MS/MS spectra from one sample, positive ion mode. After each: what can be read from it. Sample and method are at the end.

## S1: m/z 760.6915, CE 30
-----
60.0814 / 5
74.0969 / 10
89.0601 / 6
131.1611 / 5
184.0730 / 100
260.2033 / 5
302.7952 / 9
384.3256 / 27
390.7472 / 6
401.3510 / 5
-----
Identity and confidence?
No confident formula. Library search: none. The spectrum may be mixed. It comes off at 18.4 min.

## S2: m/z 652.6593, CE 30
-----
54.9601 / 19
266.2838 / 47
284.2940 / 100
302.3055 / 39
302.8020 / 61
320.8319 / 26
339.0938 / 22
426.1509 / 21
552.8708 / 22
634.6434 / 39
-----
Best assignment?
Best ion formula, uncertain: C42H86NO3+. It comes off at 18.4 min.

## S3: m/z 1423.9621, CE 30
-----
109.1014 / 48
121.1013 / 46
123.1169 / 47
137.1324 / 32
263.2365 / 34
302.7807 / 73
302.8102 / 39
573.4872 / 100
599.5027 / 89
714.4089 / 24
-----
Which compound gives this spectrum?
Best ion formula, uncertain: C79H141O17P2+. Much of the strong signal is not assigned to this ion. It comes off at 18.4 min.

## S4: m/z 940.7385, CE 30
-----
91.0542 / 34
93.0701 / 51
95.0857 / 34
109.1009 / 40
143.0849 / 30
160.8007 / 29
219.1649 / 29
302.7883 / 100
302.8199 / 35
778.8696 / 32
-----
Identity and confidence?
Best ion formula, uncertain: C61H98NO6+. Much of the strong signal is not assigned to this ion. It comes off at 18.4 min.

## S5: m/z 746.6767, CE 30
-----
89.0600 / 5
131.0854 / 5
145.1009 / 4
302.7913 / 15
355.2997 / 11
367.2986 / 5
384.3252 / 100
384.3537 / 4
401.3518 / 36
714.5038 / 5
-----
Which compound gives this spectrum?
Ranked ion formulas (unconfirmed): C44H93NO5P+ (58% of fragment height). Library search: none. It comes off at 18.4 min.

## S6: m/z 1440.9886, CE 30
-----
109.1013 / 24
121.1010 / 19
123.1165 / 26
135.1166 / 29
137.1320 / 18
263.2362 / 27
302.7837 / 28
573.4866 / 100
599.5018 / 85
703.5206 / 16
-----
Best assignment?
Best ion formula, uncertain: C79H144NO17P2+. Much of the strong signal is not assigned to this ion. It comes off at 18.4 min.

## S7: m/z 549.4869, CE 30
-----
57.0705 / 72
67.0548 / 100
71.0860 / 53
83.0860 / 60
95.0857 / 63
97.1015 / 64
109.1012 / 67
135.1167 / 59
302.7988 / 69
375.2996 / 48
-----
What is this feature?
Best ion formula, uncertain: C35H65O4+. This spectrum alone may not be enough to confirm it. It comes off at 18.4 min.
Peak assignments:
  135.1167: C10H15+
  109.1012: C8H13+
  97.1015: C7H13+
  95.0857: C7H11+
  83.0860: C6H11+
  71.0860: C5H11+
  67.0548: C5H7+
  57.0705: C4H9+

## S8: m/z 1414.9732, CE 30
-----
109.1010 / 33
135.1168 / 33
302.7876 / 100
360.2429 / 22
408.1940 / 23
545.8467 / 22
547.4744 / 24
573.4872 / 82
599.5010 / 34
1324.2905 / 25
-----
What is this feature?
No confident formula. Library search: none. It comes off at 18.4 min.

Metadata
Instrument: Thermo Q Exactive HF-X Orbitrap
Study design: Hep3B liver cells expressing wild type or I148M mutant PNPLA3 were grown with or without oleic acid to study effects on the cellular lipidome. The design crosses genotype with oleic acid supplementation, with three biological replicates and technical injections each.
This injection: run type: pooled QC; method: data-dependent MS2, positive mode; material: Hep3B Cells; chromatography: Reversed phase; Thermo Accucore C30 (150 x 2.1mm,2.6um)
Project: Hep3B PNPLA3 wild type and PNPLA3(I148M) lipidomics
